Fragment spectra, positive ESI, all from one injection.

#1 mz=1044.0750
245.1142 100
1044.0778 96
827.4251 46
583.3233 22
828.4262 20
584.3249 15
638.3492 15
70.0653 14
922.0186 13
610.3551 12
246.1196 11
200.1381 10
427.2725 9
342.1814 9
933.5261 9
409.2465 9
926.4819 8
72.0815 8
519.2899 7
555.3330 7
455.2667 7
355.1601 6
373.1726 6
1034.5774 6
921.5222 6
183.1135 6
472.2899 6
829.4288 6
Low-mass fragments fit 72.0815 C4H10N+, 70.0653 C4H8N+. Retention time: 10.8 min.

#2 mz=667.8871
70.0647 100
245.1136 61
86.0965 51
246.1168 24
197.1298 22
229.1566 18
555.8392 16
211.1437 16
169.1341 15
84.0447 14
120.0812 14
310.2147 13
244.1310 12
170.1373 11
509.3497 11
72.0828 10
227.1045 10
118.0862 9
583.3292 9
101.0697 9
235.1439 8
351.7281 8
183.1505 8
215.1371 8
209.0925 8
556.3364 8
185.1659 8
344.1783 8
Low-mass fragments fit 169.1341 C9H17N2O+, 120.0812 C8H10N+, 118.0862 C5H12NO2+, 86.0965 C5H12N+, 84.0447 C4H6NO+, 70.0647 C4H8N+. Retention time: 10.8 min.

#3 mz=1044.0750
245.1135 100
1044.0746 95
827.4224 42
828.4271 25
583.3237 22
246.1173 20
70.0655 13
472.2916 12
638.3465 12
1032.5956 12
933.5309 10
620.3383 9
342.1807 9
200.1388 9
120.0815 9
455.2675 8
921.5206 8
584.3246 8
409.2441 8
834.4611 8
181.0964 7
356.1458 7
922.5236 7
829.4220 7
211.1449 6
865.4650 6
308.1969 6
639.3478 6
Low-mass fragments fit 120.0815 C8H10N+, 70.0655 C4H8N+. Retention time: 10.8 min.

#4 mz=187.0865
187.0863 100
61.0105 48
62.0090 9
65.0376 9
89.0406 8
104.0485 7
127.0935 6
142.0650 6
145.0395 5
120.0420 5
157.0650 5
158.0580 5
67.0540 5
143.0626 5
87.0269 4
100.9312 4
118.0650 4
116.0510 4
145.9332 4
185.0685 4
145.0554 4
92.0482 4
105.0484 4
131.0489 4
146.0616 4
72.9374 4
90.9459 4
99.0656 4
Ion formula probably C11H11N2O+. This scan alone may not settle the call. Retention time: 10.8 min.

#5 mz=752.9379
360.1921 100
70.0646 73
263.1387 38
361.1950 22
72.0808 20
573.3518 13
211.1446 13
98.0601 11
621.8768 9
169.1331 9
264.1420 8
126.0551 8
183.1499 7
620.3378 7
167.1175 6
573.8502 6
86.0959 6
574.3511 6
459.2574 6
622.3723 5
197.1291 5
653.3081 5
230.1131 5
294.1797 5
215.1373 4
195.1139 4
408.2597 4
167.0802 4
Low-mass fragments fit 126.0551 C6H8NO2+, 98.0601 C5H8NO+, 86.0959 C5H12N+, 72.0808 C4H10N+, 70.0646 C4H8N+. Retention time: 10.8 min.

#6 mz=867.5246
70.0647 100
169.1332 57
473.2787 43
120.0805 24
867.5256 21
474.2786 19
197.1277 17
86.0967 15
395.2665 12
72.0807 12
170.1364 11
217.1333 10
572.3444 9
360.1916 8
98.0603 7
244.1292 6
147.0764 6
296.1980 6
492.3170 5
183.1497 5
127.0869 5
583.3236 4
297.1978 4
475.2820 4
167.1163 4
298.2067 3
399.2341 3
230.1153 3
Low-mass fragments fit 147.0764 C5H11N2O3+, 120.0805 C8H10N+, 98.0603 C5H8NO+, 86.0967 C5H12N+, 72.0807 C4H10N+, 70.0647 C4H8N+. Retention time: 10.8 min.

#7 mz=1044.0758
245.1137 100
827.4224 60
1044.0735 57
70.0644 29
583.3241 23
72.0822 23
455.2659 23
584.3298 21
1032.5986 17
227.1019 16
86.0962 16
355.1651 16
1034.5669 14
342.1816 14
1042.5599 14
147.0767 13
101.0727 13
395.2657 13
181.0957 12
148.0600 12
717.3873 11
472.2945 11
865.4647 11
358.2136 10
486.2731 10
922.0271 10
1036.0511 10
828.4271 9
Low-mass fragments fit 147.0767 C5H11N2O3+, 86.0962 C5H12N+. Retention time: 10.8 min.

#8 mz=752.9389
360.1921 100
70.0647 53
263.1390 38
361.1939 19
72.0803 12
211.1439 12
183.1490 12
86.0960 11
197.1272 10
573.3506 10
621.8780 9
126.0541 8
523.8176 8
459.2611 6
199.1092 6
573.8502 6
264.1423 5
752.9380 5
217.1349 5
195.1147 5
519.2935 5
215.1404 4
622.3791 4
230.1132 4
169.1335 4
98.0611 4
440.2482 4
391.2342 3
Low-mass fragments fit 86.0960 C5H12N+, 72.0803 C4H10N+, 70.0647 C4H8N+. Retention time: 10.8 min.

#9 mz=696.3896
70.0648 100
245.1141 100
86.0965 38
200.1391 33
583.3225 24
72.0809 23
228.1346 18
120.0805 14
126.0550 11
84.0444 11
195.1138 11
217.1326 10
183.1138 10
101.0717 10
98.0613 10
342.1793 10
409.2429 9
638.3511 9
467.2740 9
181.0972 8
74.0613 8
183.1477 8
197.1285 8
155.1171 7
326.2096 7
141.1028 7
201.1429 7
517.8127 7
Low-mass fragments fit 141.1028 C7H13N2O+, 126.0550 C6H8NO2+, 120.0805 C8H10N+, 86.0965 C5H12N+, 84.0444 C4H6NO+, 72.0809 C4H10N+, 70.0648 C4H8N+. Retention time: 10.8 min.

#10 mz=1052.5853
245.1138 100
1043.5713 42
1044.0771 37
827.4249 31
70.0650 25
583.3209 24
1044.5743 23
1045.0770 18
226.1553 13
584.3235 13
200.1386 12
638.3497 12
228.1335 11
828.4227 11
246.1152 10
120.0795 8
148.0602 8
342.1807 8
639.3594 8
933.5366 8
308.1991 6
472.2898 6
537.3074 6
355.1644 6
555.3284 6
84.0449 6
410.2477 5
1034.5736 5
Low-mass fragments fit 84.0449 C4H6NO+, 70.0650 C4H8N+. Retention time: 10.8 min.

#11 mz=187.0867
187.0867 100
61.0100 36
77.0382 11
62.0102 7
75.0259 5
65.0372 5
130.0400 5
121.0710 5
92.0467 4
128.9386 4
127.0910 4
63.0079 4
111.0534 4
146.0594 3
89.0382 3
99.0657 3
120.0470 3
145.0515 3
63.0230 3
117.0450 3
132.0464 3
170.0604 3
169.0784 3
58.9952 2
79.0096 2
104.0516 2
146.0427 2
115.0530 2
Ion formula probably C11H11N2O+. Retention time: 10.8 min.

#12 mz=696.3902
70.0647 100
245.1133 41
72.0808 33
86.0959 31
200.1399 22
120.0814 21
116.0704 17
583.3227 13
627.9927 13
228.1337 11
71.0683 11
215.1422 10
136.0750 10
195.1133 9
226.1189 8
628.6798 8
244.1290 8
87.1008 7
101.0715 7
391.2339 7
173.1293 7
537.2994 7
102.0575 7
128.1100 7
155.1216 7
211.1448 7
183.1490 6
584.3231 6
Low-mass fragments fit 120.0814 C8H10N+, 116.0704 C5H10NO2+, 101.0715 C4H9N2O+, 86.0959 C5H12N+, 72.0808 C4H10N+, 70.0647 C4H8N+. Retention time: 10.8 min.

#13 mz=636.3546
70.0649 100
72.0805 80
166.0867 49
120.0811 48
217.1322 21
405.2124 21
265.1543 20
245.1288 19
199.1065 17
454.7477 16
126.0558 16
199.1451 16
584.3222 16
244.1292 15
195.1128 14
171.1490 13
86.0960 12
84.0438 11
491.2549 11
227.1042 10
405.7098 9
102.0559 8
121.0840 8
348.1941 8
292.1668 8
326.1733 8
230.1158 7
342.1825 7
Low-mass fragments fit 166.0867 C9H12NO2+, 120.0811 C8H10N+, 86.0960 C5H12N+, 72.0805 C4H10N+, 70.0649 C4H8N+. Retention time: 10.8 min.

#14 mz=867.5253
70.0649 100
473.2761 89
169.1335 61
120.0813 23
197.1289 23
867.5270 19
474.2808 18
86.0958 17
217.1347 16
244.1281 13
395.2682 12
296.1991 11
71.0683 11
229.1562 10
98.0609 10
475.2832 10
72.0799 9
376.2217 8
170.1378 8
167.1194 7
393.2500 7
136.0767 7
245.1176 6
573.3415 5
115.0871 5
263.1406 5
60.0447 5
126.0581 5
Low-mass fragments fit 169.1335 C9H17N2O+, 120.0813 C8H10N+, 70.0649 C4H8N+. Retention time: 10.8 min.

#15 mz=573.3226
70.0648 100 C4H8N+
229.1554 41 C11H21N2O3+
110.0722 20 C5H8N3+
86.0978 13
247.0735 8 C13H7N6+
450.2884 7
171.0752 6
219.0794 6
211.1450 6 C11H19N2O2+
159.0592 5
104.0511 5
387.2202 5 C12H31N6O8+
384.7450 4
461.2859 4
230.1595 4
71.0623 4
178.1342 4
71.0708 4
205.0937 4
118.0972 3
521.0156 3
533.7116 3
125.0693 3
311.2094 3
Ion formula probably C25H45N6O9+. This spectrum alone may not be enough to confirm it. Retention time: 10.8 min.

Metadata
Species: Pseudomonas aeruginosa
MS platform: timsTOF Pro
Preparation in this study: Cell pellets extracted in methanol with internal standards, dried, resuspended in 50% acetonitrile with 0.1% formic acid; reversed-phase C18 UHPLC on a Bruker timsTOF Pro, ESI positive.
Material: bacterial cell pellet
Medium: LB medium
Extract: methanol
Method: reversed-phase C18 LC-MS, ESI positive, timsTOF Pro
Time: grown to OD600 about 2
Strain: isolate CH4528
Data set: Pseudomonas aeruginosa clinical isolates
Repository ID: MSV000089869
